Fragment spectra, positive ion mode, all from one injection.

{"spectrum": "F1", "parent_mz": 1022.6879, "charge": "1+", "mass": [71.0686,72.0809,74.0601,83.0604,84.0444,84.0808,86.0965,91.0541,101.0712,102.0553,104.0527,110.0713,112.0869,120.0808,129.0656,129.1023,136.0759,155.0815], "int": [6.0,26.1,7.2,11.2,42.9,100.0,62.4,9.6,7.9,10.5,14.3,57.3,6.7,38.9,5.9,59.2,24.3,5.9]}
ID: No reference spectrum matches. No confident formula. Fragments with one fitting formula: 155.0815 C7H11N2O2+, 136.0759 C8H10NO+, 129.1023 C6H13N2O+, 129.0656 C5H9N2O2+, 120.0808 C8H10N+, 112.0869 C5H10N3+, 110.0713 C5H8N3+, 102.0553 C4H8NO2+, 101.0712 C4H9N2O+, 91.0541 C7H7+, 86.0965 C5H12N+, 84.0808 C5H10N+, 84.0444 C4H6NO+, 83.0604 C4H7N2+, 74.0601 C3H8NO+, 72.0809 C4H10N+. Often a marker: 136.0759 (tyrosine immonium), 120.0808 (phenylalanine immonium), 110.0713 (histidine immonium); isomers are possible. Retention 6.1 min.

{"spectrum": "F2", "parent_mz": 368.2613, "charge": "1+", "mass": [55.0546,58.9953,60.0447,67.0544,69.0700,76.0216,79.0542,81.0699,88.0392,91.0542,93.0699,95.0855,106.0499,107.0855,109.1012,121.1012,264.2686,368.2612], "int": [12.9,10.2,10.7,27.1,13.9,8.3,11.0,27.4,6.6,7.3,13.5,24.0,19.4,7.7,8.8,6.9,7.2,100.0], "annotation": ["C4H7+","C2H3S+","C2H6NO+","C5H7+","C5H9+","C2H6NS+","C6H7+","C6H9+","C3H6NO2+","C7H7+","C7H9+","C7H11+","","C8H11+","C8H13+","C9H13+","C18H34N+ loss of C3H4O2S","C21H38NO2S+ precursor"]}
ID: Likely formula C21H37NO2S ([M+H]+, ion C21H38NO2S+). A better scan would help confirm this. Retention 3.1 min.
Structure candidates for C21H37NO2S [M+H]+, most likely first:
  0.18 CCCCCC=CCC=CCCCCCCCC1NC(C(=O)O)CS1 (in silico)
  0.82 other

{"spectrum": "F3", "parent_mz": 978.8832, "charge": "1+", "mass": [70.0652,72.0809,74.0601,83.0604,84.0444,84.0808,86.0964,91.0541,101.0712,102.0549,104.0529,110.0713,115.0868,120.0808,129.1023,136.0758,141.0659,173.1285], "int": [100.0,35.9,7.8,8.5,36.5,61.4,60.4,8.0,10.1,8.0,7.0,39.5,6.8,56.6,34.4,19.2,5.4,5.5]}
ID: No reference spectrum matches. No confident formula. Fragments with one fitting formula: 173.1285 C8H17N2O2+, 141.0659 C6H9N2O2+, 136.0758 C8H10NO+, 129.1023 C6H13N2O+, 120.0808 C8H10N+, 115.0868 C5H11N2O+, 110.0713 C5H8N3+, 102.0549 C4H8NO2+, 101.0712 C4H9N2O+, 91.0541 C7H7+, 86.0964 C5H12N+, 84.0808 C5H10N+, 84.0444 C4H6NO+, 83.0604 C4H7N2+, 74.0601 C3H8NO+, 72.0809 C4H10N+, 70.0652 C4H8N+. Often a marker: 136.0758 (tyrosine immonium), 120.0808 (phenylalanine immonium), 110.0713 (histidine immonium); isomers are possible. Retention 6.0 min.

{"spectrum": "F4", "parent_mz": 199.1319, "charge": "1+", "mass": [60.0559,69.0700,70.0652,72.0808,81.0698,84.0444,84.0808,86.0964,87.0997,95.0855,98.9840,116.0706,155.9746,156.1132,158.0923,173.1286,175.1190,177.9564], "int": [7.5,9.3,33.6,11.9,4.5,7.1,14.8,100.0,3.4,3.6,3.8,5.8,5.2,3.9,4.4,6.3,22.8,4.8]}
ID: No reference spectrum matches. No confident formula. Fragments with one fitting formula: 69.0700 C5H9+. Retention 1.0 min.

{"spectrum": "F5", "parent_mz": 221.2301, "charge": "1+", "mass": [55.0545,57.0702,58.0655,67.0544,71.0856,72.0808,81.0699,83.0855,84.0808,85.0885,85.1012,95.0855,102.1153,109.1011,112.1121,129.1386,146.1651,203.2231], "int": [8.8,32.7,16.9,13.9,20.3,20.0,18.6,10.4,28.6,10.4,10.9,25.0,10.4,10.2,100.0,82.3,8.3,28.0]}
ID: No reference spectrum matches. No confident formula. Retention 5.9 min.

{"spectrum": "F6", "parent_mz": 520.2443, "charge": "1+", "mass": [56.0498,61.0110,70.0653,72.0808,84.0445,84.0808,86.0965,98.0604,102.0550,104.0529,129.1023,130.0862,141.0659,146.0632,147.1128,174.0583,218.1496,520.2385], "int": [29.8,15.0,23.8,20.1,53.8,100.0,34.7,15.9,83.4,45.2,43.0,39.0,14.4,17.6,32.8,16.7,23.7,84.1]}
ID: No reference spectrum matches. No confident formula. Fragments with one fitting formula: 147.1128 C6H15N2O2+, 141.0659 C6H9N2O2+, 130.0862 C6H12NO2+, 129.1023 C6H13N2O+, 102.0550 C4H8NO2+, 98.0604 C5H8NO+, 86.0965 C5H12N+, 84.0808 C5H10N+, 84.0445 C4H6NO+, 72.0808 C4H10N+, 70.0653 C4H8N+, 56.0498 C3H6N+. Often a marker: 86.0965 (leucine or isoleucine immonium), 84.0808 (lysine or pipecolate immonium), 84.0445 (glutamate or glutamine fragment); isomers are possible. Retention 1.2 min.

{"spectrum": "F7", "parent_mz": 627.3829, "charge": "1+", "mass": [70.0652,72.0809,84.0808,86.0964,87.0553,110.0710,127.0501,129.1022,130.0865,147.1131,185.1651,213.1595,226.1550,244.1657,270.1798,384.2251,398.2053,627.3828], "int": [100.0,57.0,48.4,55.1,3.6,9.4,3.9,21.9,20.7,21.8,23.1,11.3,13.2,42.2,3.8,3.3,3.6,69.0], "annotation": ["C4H8N+","C4H10N+","C5H10N+","C5H12N+","","C5H8N3+","","C6H13N2O+","C6H12NO2+","C6H15N2O2+","C10H21N2O+","C11H21N2O2+","C11H20N3O2+","C11H22N3O3+","","","","C28H51N8O8+ precursor"]}
ID: Likely formula C28H50N8O8 ([M+H]+, ion C28H51N8O8+). Retention 1.4 min.

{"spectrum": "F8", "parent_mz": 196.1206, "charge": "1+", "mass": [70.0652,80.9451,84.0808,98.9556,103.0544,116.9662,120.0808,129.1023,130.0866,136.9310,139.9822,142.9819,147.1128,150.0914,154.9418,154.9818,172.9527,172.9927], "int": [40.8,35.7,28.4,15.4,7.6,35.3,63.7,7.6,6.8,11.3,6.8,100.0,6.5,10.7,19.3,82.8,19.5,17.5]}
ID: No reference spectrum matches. No confident formula. Fragments with one fitting formula: 150.0914 C9H12NO+, 130.0866 C6H12NO2+, 129.1023 C6H13N2O+, 120.0808 C8H10N+. Often a marker: 120.0808 (phenylalanine immonium); isomers are possible. Retention 1.3 min.

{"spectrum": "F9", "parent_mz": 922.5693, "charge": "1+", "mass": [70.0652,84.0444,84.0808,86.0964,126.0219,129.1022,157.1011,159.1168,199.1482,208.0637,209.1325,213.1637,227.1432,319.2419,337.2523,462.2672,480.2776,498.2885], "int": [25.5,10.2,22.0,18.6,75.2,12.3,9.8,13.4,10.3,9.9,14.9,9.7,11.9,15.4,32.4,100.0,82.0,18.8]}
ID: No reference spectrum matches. No confident formula. Fragments with one fitting formula: 159.1168 C12H15+, 157.1011 C12H13+, 129.1022 C6H13N2O+, 86.0964 C5H12N+, 84.0808 C5H10N+, 84.0444 C4H6NO+, 70.0652 C4H8N+. Often a marker: 86.0964 (leucine or isoleucine immonium), 84.0808 (lysine or pipecolate immonium), 70.0652 (proline immonium); isomers are possible. Retention 2.6 min.

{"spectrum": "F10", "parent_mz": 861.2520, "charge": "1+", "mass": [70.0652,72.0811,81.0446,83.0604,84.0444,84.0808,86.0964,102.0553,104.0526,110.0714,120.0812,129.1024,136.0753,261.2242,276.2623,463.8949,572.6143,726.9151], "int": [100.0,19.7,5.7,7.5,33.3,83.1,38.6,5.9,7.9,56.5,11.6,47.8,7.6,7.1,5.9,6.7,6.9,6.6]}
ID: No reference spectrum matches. No confident formula. Fragments with one fitting formula: 129.1024 C6H13N2O+, 120.0812 C8H10N+, 110.0714 C5H8N3+, 102.0553 C4H8NO2+, 86.0964 C5H12N+, 84.0808 C5H10N+, 84.0444 C4H6NO+, 83.0604 C4H7N2+, 81.0446 C4H5N2+, 72.0811 C4H10N+, 70.0652 C4H8N+. Often a marker: 110.0714 (histidine immonium), 86.0964 (leucine or isoleucine immonium), 84.0808 (lysine or pipecolate immonium); isomers are possible. Retention 6.3 min.

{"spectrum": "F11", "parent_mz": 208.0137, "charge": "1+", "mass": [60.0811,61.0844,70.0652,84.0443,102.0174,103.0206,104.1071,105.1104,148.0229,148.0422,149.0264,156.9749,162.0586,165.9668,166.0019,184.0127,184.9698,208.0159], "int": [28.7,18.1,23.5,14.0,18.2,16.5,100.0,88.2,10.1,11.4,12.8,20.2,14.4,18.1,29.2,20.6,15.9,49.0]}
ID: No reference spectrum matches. No confident formula. Losses from the precursor: C3H6 to 165.9668. Retention 0.3 min.

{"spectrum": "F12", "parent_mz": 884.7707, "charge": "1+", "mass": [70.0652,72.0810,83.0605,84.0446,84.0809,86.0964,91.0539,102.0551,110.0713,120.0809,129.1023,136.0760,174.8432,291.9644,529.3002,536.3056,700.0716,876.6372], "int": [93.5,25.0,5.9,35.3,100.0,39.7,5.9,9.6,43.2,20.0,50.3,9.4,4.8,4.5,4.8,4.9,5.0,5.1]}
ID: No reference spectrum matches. No confident formula. Fragments with one fitting formula: 136.0760 C8H10NO+, 129.1023 C6H13N2O+, 120.0809 C8H10N+, 110.0713 C5H8N3+, 102.0551 C4H8NO2+, 91.0539 C7H7+, 86.0964 C5H12N+, 84.0809 C5H10N+, 84.0446 C4H6NO+, 83.0605 C4H7N2+, 72.0810 C4H10N+, 70.0652 C4H8N+. Often a marker: 120.0809 (phenylalanine immonium), 110.0713 (histidine immonium), 86.0964 (leucine or isoleucine immonium); isomers are possible. Retention 6.3 min.

{"spectrum": "F13", "parent_mz": 540.3654, "charge": "1+", "mass": [60.0810,71.0730,86.0964,98.9839,102.0548,104.1070,124.9999,184.0734,522.3560,523.3917,540.3663], "int": [16.1,5.9,42.2,3.1,3.9,100.0,25.1,65.3,4.4,4.4,31.9], "annotation": ["C3H10N+","","C5H12N+","","","C5H14NO+","C2H6O4P+","C5H15NO4P+","C26H53NO7P+ loss of H2O","","C26H55NO8P+ precursor"]}
ID: Likely formula C26H54NO8P ([M+H]+, ion C26H55NO8P+). Class: Glycerophospholipids. Retention 3.0 min.

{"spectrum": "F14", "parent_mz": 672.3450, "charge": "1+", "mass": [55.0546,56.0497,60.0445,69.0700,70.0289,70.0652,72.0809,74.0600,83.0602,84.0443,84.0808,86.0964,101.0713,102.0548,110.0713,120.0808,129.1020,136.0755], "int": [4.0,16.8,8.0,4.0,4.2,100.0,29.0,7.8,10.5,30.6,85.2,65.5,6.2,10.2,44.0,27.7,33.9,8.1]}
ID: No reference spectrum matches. Tentative formulas, best first: C30H50N5O12+ (score 0.09, explains 98%). Fragments with one fitting formula: 136.0755 C8H10NO+, 129.1020 C6H13N2O+, 120.0808 C8H10N+, 110.0713 C5H8N3+, 102.0548 C4H8NO2+, 101.0713 C4H9N2O+, 86.0964 C5H12N+, 84.0808 C5H10N+, 84.0443 C4H6NO+, 83.0602 C4H7N2+, 74.0600 C3H8NO+, 72.0809 C4H10N+, 70.0652 C4H8N+, 60.0445 C2H6NO+, 56.0497 C3H6N+. Often a marker: 120.0808 (phenylalanine immonium), 110.0713 (histidine immonium), 86.0964 (leucine or isoleucine immonium); isomers are possible. Retention 6.1 min.

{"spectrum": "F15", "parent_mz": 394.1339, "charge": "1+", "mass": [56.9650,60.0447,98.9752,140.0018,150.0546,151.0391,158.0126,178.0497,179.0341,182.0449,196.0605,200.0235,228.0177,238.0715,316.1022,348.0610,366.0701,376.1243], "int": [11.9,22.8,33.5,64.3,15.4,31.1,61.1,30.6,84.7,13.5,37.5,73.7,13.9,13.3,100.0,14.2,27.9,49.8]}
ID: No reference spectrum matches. No confident formula. Losses from the precursor: H2O to 376.1243. Fragments with one fitting formula: 60.0447 C2H6NO+. Retention 7.4 min.

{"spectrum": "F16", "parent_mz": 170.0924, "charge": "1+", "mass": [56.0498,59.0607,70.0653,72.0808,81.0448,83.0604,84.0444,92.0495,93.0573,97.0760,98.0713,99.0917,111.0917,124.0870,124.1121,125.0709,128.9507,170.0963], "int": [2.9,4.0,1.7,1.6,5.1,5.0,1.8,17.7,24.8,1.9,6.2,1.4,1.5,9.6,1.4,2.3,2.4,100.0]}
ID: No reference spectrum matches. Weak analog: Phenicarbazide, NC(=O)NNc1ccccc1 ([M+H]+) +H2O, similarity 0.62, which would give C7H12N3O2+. Tentative formulas, best first: C7H12N3O2+ (score 0.80, explains 90%). The first would be C7H11N3O2 as [M+H]+. Under C7H12N3O2+: peaks explained: 125.0709 C6H9N2O+, 124.0870 C6H10N3+, 111.0917 C6H11N2+, 99.0917 C5H11N2+, 98.0713 C4H8N3+, 97.0760 C5H9N2+, 92.0495 C6H6N+, 84.0444 C4H6NO+, 83.0604 C4H7N2+, 81.0448 C4H5N2+, 72.0808 C4H10N+, 70.0653 C4H8N+, 59.0607 C2H7N2+, 56.0498 C3H6N+. Losses from the precursor: CH2O2 to 124.0870. Retention 4.5 min.

{"spectrum": "F17", "parent_mz": 639.3353, "charge": "1+", "mass": [56.0498,70.0652,72.0809,84.0444,84.0808,101.0710,129.1022,130.0865,136.0758,147.1131,174.0917,192.1019,237.1234,258.1448,265.1181,276.1553,375.2243,639.3354], "int": [14.5,24.5,43.8,19.8,58.7,29.8,35.4,22.6,67.1,17.1,15.8,19.2,100.0,16.1,29.0,17.9,15.3,64.7], "annotation": ["C3H6N+","C4H8N+","C4H10N+","C4H6NO+","C5H10N+","C4H9N2O+","C6H13N2O+","C6H12NO2+","C8H10NO+","C6H15N2O2+","C11H12NO+","C11H14NO2+","C12H17N2O3+","C11H20N3O4+","C13H17N2O4+","C11H22N3O5+","C16H31N4O6+","C29H47N6O10+ precursor"]}
ID: Ion formula probably C29H47N6O10+. Retention 0.7 min.

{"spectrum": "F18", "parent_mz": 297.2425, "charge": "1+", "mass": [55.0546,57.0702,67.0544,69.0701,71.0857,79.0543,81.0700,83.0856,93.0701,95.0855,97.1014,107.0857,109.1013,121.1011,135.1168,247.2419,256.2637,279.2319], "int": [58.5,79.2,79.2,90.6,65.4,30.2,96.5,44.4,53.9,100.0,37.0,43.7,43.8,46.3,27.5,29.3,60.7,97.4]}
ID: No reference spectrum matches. No confident formula. Losses from the precursor: H2O to 279.2319. Fragments with one fitting formula: 135.1168 C10H15+, 121.1011 C9H13+, 109.1013 C8H13+, 107.0857 C8H11+, 97.1014 C7H13+, 95.0855 C7H11+, 93.0701 C7H9+, 83.0856 C6H11+, 81.0700 C6H9+, 79.0543 C6H7+, 71.0857 C5H11+, 69.0701 C5H9+, 67.0544 C5H7+, 57.0702 C4H9+, 55.0546 C4H7+. Retention 5.8 min.

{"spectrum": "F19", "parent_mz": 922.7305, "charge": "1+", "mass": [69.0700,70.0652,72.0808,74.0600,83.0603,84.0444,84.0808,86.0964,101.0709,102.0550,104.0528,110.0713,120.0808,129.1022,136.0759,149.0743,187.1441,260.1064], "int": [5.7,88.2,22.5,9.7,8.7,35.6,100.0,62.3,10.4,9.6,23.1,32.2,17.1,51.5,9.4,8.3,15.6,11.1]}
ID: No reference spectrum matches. No confident formula. Fragments with one fitting formula: 136.0759 C8H10NO+, 129.1022 C6H13N2O+, 120.0808 C8H10N+, 110.0713 C5H8N3+, 102.0550 C4H8NO2+, 101.0709 C4H9N2O+, 86.0964 C5H12N+, 84.0808 C5H10N+, 84.0444 C4H6NO+, 83.0603 C4H7N2+, 74.0600 C3H8NO+, 72.0808 C4H10N+, 70.0652 C4H8N+, 69.0700 C5H9+. Often a marker: 120.0808 (phenylalanine immonium), 110.0713 (histidine immonium), 86.0964 (leucine or isoleucine immonium); isomers are possible. Retention 6.2 min.

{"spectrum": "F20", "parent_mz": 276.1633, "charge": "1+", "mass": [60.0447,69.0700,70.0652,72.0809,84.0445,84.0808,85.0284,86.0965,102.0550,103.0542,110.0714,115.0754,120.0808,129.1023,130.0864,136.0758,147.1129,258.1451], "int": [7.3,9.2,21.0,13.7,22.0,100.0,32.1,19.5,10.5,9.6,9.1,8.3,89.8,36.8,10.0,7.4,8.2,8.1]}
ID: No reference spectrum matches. No confident formula. Fragments with one fitting formula: 147.1129 C6H15N2O2+, 130.0864 C6H12NO2+, 115.0754 C6H11O2+, 102.0550 C4H8NO2+, 86.0965 C5H12N+, 85.0284 C4H5O2+, 84.0808 C5H10N+, 84.0445 C4H6NO+, 72.0809 C4H10N+, 70.0652 C4H8N+, 69.0700 C5H9+, 60.0447 C2H6NO+. Often a marker: 86.0965 (leucine or isoleucine immonium), 84.0808 (lysine or pipecolate immonium), 84.0445 (glutamate or glutamine fragment); isomers are possible. Retention 0.7 min.

{"spectrum": "F21", "parent_mz": 278.2075, "charge": "1+", "mass": [58.0654,70.0652,72.0808,84.0445,84.0808,86.0964,110.0713,112.1120,120.0808,129.1022,129.1386,130.0863,155.1177,186.1126,204.1230,242.1863,260.1969,278.2077], "int": [10.0,47.2,85.3,16.6,91.6,18.1,42.9,73.3,23.4,15.9,30.4,10.1,12.1,25.1,22.6,13.4,9.9,100.0], "annotation": ["C3H8N+","C4H8N+","C4H10N+","C4H6NO+ loss of C8H22N2O3","C5H10N+ loss of C7H18N2O4","C5H12N+ loss of C7H16N2O4","C5H8N3+ loss of C7H20O4","C7H14N+ loss of C5H14N2O4","C8H10N+ loss of C4H18N2O4","C6H13N2O+ loss of C6H15NO3","C7H17N2+ loss of C5H11NO4","C6H12NO2+ loss of C6H16N2O2","","C9H16NO3+ loss of C3H12N2O","C9H18NO4+ loss of C3H10N2","C12H24N3O2+ loss of 2 H2O","C12H26N3O3+ loss of H2O","C12H28N3O4+ precursor"]}
ID: Likely formula C12H27N3O4 ([M+H]+, ion C12H28N3O4+). A better scan would help confirm this. Retention 0.8 min.

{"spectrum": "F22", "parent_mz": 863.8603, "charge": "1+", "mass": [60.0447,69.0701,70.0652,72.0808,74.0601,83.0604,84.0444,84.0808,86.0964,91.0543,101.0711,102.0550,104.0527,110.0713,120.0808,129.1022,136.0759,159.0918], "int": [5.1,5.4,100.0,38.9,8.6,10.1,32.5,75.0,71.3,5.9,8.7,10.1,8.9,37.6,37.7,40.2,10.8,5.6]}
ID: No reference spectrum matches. No confident formula. Fragments with one fitting formula: 159.0918 C10H11N2+, 136.0759 C8H10NO+, 129.1022 C6H13N2O+, 120.0808 C8H10N+, 110.0713 C5H8N3+, 102.0550 C4H8NO2+, 101.0711 C4H9N2O+, 91.0543 C7H7+, 86.0964 C5H12N+, 84.0808 C5H10N+, 84.0444 C4H6NO+, 83.0604 C4H7N2+, 74.0601 C3H8NO+, 72.0808 C4H10N+, 70.0652 C4H8N+, 69.0701 C5H9+, 60.0447 C2H6NO+. Often a marker: 120.0808 (phenylalanine immonium), 110.0713 (histidine immonium), 86.0964 (leucine or isoleucine immonium); isomers are possible. Retention 6.1 min.

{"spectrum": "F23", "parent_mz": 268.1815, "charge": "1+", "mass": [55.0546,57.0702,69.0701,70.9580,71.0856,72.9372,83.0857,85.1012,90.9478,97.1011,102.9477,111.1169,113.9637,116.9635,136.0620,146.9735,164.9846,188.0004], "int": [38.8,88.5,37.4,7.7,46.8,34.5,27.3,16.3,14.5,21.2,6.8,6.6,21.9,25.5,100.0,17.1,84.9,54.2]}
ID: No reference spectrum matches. No confident formula. Fragments with one fitting formula: 111.1169 C8H15+, 97.1011 C7H13+, 85.1012 C6H13+, 83.0857 C6H11+, 71.0856 C5H11+, 69.0701 C5H9+, 57.0702 C4H9+, 55.0546 C4H7+. Retention 3.6 min.

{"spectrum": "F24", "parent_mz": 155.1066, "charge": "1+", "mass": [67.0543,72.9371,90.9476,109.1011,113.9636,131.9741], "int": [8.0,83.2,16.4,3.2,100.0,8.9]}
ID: Likely formula C9H14O2 ([M+H]+, ion C9H15O2+). Some main peaks are unassigned, so the spectrum may be mixed. Retention 6.7 min.

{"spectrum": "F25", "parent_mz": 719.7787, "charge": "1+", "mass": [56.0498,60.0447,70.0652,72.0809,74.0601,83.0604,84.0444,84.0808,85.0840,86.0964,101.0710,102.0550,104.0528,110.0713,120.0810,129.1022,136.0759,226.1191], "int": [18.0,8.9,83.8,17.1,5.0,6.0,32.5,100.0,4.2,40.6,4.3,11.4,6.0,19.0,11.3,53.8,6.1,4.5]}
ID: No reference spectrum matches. No confident formula. Fragments with one fitting formula: 136.0759 C8H10NO+, 129.1022 C6H13N2O+, 120.0810 C8H10N+, 110.0713 C5H8N3+, 102.0550 C4H8NO2+, 86.0964 C5H12N+, 84.0808 C5H10N+, 84.0444 C4H6NO+, 83.0604 C4H7N2+, 74.0601 C3H8NO+, 72.0809 C4H10N+, 70.0652 C4H8N+, 60.0447 C2H6NO+, 56.0498 C3H6N+. Often a marker: 110.0713 (histidine immonium), 86.0964 (leucine or isoleucine immonium), 84.0808 (lysine or pipecolate immonium); isomers are possible. Retention 6.2 min.

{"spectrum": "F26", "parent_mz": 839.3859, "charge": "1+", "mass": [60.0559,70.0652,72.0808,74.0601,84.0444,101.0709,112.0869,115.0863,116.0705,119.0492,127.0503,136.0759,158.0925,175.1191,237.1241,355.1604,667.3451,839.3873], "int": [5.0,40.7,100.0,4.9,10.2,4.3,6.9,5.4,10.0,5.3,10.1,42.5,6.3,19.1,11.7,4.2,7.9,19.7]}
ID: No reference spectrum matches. No confident formula. Fragments with one fitting formula: 158.0925 C6H12N3O2+, 136.0759 C8H10NO+, 127.0503 C5H7N2O2+, 116.0705 C5H10NO2+, 115.0863 C5H11N2O+, 112.0869 C5H10N3+, 84.0444 C4H6NO+, 72.0808 C4H10N+, 70.0652 C4H8N+. Often a marker: 136.0759 (tyrosine immonium), 70.0652 (proline immonium); isomers are possible. Retention 1.7 min.

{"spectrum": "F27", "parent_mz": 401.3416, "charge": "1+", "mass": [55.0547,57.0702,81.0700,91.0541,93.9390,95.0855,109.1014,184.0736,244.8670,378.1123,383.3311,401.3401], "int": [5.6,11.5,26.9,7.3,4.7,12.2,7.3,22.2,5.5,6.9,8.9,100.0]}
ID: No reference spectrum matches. No confident formula. Losses from the precursor: H2O to 383.3311. Fragments with one fitting formula: 109.1014 C8H13+, 95.0855 C7H11+, 91.0541 C7H7+, 81.0700 C6H9+, 57.0702 C4H9+, 55.0547 C4H7+. Often a marker: 91.0541 (benzyl or tropylium); isomers are possible. Retention 4.6 min.

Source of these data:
Organism: Mus musculus
MS platform: Q Exactive
Study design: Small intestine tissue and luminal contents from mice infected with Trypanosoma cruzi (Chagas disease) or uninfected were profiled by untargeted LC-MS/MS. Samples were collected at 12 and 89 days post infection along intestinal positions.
Setting: ileum
Material: small intestine tissue
Treatment: uninfected control
Method: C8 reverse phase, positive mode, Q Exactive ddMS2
Health: healthy
Time: 89 days post infection
Distance from anus: 15 cm
Dataset: Mice GIMap Small-Intestine Positive
Accession: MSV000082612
